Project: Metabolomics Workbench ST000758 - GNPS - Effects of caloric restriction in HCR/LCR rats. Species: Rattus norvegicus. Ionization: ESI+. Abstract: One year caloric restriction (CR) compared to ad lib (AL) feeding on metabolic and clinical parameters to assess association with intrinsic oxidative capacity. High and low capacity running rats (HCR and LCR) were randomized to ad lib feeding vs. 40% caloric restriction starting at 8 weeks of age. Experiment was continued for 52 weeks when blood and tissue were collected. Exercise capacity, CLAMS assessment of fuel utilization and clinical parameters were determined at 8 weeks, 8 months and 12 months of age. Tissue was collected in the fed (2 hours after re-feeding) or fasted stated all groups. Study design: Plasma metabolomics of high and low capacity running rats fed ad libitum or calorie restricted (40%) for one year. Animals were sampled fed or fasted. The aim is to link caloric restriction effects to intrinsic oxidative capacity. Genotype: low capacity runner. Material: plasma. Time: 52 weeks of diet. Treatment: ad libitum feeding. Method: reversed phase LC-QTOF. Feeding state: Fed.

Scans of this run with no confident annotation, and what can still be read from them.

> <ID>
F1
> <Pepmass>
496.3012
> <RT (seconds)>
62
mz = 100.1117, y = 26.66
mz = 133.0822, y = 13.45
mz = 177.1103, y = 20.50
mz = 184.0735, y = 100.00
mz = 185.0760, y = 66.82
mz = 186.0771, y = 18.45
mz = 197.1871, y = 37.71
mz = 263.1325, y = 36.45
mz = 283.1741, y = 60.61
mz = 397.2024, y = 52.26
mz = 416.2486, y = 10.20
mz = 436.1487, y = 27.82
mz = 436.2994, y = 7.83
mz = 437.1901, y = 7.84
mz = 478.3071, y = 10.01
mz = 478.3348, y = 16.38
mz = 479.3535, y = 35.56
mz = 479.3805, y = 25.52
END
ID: C23H47NO8P+; most likely C23H46NO8P as [M+H]+. No structure assigned.

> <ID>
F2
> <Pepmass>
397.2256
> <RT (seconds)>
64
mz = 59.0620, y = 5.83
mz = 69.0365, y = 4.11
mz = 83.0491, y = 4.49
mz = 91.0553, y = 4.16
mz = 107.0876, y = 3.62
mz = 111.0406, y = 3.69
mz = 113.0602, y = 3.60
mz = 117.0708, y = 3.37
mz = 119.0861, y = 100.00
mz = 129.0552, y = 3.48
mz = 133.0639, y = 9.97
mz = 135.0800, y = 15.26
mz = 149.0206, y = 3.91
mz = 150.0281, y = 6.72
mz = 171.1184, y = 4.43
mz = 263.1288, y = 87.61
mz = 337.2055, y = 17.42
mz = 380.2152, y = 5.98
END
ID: Losses from the precursor: C2H4O2 to 337.2055. Fragments with one fitting formula: 119.0861 C9H11+. No confident formula. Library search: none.

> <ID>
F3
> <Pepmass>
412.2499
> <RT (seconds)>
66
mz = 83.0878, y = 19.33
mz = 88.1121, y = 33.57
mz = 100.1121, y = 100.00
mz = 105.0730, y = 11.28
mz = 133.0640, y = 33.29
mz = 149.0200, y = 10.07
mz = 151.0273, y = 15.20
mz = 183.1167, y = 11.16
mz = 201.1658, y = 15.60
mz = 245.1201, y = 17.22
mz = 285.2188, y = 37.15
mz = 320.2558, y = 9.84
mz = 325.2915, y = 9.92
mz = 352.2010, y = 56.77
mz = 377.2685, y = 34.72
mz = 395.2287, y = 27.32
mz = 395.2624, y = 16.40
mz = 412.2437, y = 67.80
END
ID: Fragments with one fitting formula: 100.1121 C6H14N+, 88.1121 C5H14N+. No confident formula. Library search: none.

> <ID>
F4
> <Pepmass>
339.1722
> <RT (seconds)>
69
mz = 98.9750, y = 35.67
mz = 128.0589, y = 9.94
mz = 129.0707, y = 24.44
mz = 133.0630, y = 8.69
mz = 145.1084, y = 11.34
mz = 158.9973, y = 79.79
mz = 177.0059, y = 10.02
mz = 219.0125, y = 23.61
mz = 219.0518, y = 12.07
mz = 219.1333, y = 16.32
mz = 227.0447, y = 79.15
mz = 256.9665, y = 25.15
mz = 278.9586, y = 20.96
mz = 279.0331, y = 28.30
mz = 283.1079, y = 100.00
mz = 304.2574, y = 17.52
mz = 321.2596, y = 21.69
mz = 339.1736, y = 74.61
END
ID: Best ion formula, uncertain: C20H23N2O3+.

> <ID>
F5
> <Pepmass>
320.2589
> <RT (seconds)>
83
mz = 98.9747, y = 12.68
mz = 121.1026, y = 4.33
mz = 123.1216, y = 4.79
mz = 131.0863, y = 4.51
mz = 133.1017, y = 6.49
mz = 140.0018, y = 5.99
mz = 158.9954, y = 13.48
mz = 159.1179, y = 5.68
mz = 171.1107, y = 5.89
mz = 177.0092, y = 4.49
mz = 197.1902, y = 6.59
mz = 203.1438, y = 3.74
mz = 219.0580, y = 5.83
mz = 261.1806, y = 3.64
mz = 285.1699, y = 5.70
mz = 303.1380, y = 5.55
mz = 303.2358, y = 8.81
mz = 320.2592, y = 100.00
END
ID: Best ion formula, uncertain: C20H34NO2+.

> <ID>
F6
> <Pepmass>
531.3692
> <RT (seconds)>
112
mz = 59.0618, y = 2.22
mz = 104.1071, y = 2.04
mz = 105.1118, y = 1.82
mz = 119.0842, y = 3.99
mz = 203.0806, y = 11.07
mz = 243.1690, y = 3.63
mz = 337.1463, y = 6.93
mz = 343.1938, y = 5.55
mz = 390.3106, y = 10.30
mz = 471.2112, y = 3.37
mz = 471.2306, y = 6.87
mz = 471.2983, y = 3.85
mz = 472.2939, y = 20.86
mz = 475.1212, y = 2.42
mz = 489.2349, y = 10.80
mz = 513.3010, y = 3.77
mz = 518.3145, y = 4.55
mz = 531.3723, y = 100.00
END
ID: Fragments with one fitting formula: 104.1071 C5H14NO+, 59.0618 C2H7N2+. No confident formula. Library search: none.

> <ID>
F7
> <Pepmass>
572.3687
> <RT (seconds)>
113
mz = 89.0624, y = 0.53
mz = 104.1076, y = 2.98, id = C5H14NO+
mz = 133.0857, y = 1.05
mz = 134.0884, y = 0.57
mz = 177.1123, y = 0.78
mz = 178.1190, y = 0.51
mz = 184.0735, y = 12.40, id = C5H15NO4P+
mz = 258.1088, y = 0.69, id = C8H21NO6P+
mz = 371.2267, y = 1.31
mz = 372.2310, y = 3.47, id = C19H35NO4P+
mz = 373.2341, y = 3.68, id = C16H38O7P+
mz = 432.2538, y = 0.62, id = C21H39NO6P+
mz = 513.2802, y = 2.43
mz = 513.3010, y = 0.80, id = C27H46O7P+ (loss of C3H9N)
mz = 554.3566, y = 5.79
mz = 572.3705, y = 100.00, id = C30H55NO7P+ (precursor)
END
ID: C30H55NO7P+; most likely C30H54NO7P as [M+H]+. No structure assigned. Likely class: Glycerophospholipids.

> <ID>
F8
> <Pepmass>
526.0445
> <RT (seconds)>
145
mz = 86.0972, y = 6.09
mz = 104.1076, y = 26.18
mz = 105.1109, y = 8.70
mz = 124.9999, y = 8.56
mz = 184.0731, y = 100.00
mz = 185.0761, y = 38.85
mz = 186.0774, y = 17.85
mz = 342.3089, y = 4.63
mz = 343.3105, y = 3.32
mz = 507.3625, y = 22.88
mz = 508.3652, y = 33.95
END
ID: Fragments with one fitting formula: 104.1076 C5H14NO+, 86.0972 C5H12N+. No confident formula. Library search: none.

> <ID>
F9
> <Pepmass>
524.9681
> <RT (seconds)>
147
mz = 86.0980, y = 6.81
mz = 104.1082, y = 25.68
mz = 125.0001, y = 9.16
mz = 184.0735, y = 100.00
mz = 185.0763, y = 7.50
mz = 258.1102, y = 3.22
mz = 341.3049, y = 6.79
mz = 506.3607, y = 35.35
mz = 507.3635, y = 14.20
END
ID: Fragments with one fitting formula: 104.1082 C5H14NO+, 86.0980 C5H12N+. No confident formula. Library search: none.

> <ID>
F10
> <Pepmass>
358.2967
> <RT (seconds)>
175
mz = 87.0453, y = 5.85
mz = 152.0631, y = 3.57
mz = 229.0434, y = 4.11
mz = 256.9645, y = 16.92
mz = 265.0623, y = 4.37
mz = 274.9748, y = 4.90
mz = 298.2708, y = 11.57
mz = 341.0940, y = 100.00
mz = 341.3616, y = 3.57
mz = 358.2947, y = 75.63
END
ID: Best ion formula, uncertain: C20H40NO4+. The call may need more than this one scan. Much of the strong signal is not assigned to this ion.

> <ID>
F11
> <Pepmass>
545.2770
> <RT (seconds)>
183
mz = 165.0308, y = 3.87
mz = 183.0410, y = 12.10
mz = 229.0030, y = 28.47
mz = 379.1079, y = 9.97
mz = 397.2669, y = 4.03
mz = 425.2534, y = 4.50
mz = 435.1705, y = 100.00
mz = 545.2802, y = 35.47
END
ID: Formula candidates: C27H47O7P2+, score 0.10. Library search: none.

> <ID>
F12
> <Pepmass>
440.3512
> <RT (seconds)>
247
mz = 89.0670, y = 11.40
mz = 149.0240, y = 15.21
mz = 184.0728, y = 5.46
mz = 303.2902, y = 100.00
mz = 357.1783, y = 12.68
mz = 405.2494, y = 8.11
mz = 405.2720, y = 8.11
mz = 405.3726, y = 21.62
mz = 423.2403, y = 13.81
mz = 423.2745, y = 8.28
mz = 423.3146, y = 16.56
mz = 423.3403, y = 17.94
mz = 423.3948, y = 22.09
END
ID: Best ion formula, uncertain: C27H47NNaO2+. Another ion of the same compound would help confirm this.

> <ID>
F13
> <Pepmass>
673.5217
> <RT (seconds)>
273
mz = 184.0737, y = 36.40, id = C5H15NO4P+
mz = 335.1382, y = 1.35
mz = 336.1249, y = 4.06
mz = 336.3277, y = 3.88, id = C22H42NO+
mz = 369.3525, y = 1.18
mz = 548.0247, y = 1.73
mz = 638.4861, y = 3.94
mz = 656.3534, y = 2.42
mz = 656.4253, y = 4.73
mz = 656.4417, y = 1.58
mz = 673.5272, y = 100.00, id = C37H74N2O6P+ (precursor)
END
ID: A weak lead: SM 32:2;O2, C37H73N2O6P, [M+H]+. A better scan would help confirm this.

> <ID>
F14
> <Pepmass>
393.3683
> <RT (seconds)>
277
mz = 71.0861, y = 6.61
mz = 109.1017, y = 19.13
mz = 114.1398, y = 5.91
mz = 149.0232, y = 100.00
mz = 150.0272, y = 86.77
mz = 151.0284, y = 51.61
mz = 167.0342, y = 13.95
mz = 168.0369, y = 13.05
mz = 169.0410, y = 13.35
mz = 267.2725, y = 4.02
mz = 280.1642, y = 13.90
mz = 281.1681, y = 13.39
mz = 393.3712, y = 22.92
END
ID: Fragments with one fitting formula: 109.1017 C8H13+, 71.0861 C5H11+. No confident formula. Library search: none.

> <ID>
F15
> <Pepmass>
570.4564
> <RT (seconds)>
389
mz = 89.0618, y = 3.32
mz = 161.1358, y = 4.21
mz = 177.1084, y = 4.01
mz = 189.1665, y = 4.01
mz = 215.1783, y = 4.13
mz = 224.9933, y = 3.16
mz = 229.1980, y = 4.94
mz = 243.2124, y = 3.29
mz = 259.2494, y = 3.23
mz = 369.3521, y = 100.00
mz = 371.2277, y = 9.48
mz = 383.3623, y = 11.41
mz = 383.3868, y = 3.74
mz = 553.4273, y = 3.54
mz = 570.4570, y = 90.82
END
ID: Best ion formula, uncertain: C29H64NO9+. The call may need more than this one scan.

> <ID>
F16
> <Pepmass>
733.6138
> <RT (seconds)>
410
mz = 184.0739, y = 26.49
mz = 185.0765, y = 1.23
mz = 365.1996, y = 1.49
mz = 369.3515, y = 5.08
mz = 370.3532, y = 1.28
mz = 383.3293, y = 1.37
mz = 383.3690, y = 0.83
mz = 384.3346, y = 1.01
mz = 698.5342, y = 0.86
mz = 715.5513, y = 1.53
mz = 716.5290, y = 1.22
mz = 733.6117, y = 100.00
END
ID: Formula candidates: C41H86N2O6P+, score 0.13. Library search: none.

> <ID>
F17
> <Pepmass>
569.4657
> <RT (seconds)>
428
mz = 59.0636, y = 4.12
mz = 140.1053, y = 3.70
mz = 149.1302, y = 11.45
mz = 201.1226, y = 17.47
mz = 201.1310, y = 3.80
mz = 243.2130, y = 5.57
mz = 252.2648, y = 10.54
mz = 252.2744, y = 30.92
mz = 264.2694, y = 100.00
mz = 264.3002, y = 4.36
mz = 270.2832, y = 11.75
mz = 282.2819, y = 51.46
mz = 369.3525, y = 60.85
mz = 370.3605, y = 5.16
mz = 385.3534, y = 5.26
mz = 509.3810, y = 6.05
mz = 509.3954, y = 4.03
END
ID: Formula candidates: C36H61N2O3+, score 0.21. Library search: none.

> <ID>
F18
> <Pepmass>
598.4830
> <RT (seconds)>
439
mz = 369.3523, y = 100.00, id = C27H45+
mz = 383.3692, y = 5.41, id = C28H47+
mz = 562.4573, y = 3.16
mz = 563.4416, y = 11.36
mz = 563.4925, y = 4.04
mz = 598.4844, y = 12.54, id = C38H64NO4+ (precursor)
END
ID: A weak lead: CE 11:3;O2, C38H60O4, [M+NH4]+.

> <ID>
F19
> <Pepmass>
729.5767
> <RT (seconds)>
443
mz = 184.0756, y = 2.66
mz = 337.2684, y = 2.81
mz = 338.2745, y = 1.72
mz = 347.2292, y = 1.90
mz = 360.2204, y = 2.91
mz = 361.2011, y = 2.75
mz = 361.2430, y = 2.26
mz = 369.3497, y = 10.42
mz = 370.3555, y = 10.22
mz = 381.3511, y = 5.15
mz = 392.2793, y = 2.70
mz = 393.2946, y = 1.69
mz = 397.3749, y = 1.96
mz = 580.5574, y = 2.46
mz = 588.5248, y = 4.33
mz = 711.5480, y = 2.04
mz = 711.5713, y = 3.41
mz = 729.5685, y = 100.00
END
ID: Losses from the precursor: H2O to 711.5713. No confident formula. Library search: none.

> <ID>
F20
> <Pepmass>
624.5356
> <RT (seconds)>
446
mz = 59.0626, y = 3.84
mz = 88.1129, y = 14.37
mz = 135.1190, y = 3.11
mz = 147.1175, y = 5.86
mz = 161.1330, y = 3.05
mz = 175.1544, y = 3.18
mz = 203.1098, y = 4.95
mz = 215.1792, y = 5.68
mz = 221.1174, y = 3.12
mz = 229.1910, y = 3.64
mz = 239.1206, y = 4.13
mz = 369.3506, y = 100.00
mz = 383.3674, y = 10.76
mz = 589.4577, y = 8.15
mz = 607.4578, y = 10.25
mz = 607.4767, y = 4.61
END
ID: Best ion formula, uncertain: C38H72NO5+. The selected precursor is its M+2 isotope peak.

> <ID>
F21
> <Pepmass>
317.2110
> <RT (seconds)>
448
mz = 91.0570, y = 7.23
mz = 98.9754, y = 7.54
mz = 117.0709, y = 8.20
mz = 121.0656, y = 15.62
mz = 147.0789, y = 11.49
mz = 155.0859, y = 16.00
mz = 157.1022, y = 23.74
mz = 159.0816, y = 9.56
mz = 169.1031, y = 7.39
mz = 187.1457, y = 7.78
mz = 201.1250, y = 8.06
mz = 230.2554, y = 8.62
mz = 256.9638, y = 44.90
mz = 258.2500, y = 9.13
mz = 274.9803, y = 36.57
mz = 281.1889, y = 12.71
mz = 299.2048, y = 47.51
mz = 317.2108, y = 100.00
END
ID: C20H29O3+; most likely C20H28O3 as [M+H]+. No structure assigned.

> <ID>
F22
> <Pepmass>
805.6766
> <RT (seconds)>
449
mz = 184.0733, y = 12.16, id = C5H15NO4P+
mz = 369.3577, y = 1.48
mz = 415.2740, y = 0.73
mz = 506.3647, y = 1.55, id = C26H53NO6P+
mz = 507.3806, y = 0.62, id = C27H56O6P+
mz = 508.3630, y = 1.31
mz = 622.6149, y = 0.96, id = C40H80NO3+
mz = 718.5836, y = 1.26
mz = 745.5524, y = 1.36
mz = 745.5989, y = 0.98
mz = 746.4560, y = 0.60
mz = 746.6003, y = 2.94
mz = 787.5482, y = 0.77
mz = 787.6109, y = 0.93
mz = 788.6187, y = 2.79
mz = 788.6588, y = 0.62, id = C45H91NO7P+ (loss of NH3)
mz = 803.0078, y = 0.63
mz = 805.6646, y = 100.00
END
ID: A weak lead: PC O-37:1, C45H90NO7P, [M+NH4]+.

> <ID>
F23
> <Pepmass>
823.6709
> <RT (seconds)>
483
mz = 640.5995, y = 11.52
mz = 764.5914, y = 22.83, id = C43H84NNaO6P+ (loss of C3H9N)
mz = 823.6647, y = 100.00, id = C46H93N2NaO6P+ (precursor)
END
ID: [M+Na]+ of SM 41:1;O2, C46H93N2O6P.

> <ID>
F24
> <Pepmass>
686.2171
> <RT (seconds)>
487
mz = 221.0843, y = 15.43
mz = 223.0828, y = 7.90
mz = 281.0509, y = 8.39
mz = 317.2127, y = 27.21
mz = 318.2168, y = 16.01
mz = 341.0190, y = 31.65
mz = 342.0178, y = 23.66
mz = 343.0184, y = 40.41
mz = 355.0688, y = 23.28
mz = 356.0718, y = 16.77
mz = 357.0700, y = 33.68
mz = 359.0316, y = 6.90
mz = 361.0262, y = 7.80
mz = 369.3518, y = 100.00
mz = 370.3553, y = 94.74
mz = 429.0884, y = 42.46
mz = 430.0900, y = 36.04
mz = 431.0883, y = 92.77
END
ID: No confident formula. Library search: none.

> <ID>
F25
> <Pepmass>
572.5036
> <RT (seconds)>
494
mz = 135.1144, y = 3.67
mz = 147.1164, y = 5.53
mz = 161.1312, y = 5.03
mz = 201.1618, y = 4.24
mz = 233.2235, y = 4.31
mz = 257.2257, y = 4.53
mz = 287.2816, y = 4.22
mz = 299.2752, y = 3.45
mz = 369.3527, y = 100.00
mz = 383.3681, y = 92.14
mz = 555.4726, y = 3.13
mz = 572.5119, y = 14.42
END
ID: Formula candidates: C37H66NO3+, score 0.74. The first would be C37H65NO3 as [M+H]+. Assuming C37H66NO3+: assigned ions: 383.3681 C28H47+, 369.3527 C27H45+, 257.2257 C19H29+, 147.1164 C11H15+. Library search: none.
